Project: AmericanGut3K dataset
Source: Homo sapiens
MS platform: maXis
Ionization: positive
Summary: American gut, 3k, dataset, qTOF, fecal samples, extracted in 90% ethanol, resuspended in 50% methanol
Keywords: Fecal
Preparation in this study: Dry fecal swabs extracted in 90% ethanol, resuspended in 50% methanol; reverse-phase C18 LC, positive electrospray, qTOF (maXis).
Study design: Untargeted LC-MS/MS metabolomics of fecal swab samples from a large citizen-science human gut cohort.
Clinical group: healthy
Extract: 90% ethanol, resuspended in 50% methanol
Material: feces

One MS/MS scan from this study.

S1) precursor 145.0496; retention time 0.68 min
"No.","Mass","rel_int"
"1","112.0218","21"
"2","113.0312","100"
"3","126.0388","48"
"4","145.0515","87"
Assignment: Ion formula probably C6H9O4+. This scan alone may not settle the call.
